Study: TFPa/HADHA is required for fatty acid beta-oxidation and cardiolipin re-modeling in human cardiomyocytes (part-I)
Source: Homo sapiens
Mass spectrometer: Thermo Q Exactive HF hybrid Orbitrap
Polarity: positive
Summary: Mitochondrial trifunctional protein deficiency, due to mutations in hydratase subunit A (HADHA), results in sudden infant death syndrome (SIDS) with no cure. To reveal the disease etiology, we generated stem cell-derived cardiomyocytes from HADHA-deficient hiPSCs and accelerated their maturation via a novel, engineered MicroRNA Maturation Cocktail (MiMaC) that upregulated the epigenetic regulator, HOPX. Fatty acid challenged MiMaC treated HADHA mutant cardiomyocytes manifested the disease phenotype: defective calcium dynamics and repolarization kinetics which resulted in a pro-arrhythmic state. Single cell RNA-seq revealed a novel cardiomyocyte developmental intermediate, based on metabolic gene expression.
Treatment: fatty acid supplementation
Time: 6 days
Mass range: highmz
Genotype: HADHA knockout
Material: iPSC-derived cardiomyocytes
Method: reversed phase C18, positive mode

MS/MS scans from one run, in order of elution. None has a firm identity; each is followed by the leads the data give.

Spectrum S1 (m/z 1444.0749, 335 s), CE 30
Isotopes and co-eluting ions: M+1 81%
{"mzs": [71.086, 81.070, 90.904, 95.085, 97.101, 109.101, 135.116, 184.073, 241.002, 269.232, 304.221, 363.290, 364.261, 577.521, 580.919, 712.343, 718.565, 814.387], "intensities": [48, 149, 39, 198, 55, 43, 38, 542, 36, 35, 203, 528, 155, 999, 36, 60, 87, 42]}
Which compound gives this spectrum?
Fragments with one fitting formula: 97.101 C7H13+, 95.085 C7H11+, 81.070 C6H9+.

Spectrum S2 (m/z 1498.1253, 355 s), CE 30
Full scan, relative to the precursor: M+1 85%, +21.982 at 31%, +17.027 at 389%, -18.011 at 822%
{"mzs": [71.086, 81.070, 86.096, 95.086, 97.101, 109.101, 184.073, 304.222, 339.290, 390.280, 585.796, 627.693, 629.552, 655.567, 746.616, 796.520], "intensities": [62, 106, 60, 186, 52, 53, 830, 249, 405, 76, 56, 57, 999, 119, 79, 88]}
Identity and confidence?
Fragments with one fitting formula: 109.101 C8H13+, 97.101 C7H13+, 95.086 C7H11+, 86.096 C5H12N+, 81.070 C6H9+, 71.086 C5H11+.

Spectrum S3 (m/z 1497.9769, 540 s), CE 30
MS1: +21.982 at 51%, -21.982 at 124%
{"mzs": [79.054, 81.070, 83.085, 93.070, 95.086, 105.070, 107.086, 109.101, 121.101, 135.117, 176.993, 195.003, 256.958, 274.935, 274.969, 304.184, 304.220, 599.503, 625.518, 873.465, 899.483, 1497.956], "intensities": [91, 182, 25, 100, 162, 26, 35, 41, 34, 22, 104, 63, 185, 28, 999, 26, 94, 398, 362, 472, 455, 155], "label": ["C6H7+", "C6H9+", "", "C7H9+", "C7H11+", "", "", "C8H13+", "", "", "C3H7NaO5P+", "C3H9NaO6P+", "C3H8NaO8P2+", "", "C3H10NaO9P2+", "", "", "", "", "", "", ""]}
Annotation?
Likely formula C83H144O17P2 ([M+Na]+, ion C83H144NaO17P2+). Likely class: Glycerophospholipids.

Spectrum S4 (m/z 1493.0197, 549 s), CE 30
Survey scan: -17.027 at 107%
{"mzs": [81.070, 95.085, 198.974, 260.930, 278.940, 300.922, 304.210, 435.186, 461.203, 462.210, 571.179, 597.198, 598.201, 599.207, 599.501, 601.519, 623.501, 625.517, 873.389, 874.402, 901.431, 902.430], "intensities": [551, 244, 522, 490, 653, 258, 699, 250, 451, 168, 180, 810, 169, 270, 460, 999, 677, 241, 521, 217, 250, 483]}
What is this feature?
Tentative composition C83H148NO17P2+. A better scan would help confirm this.
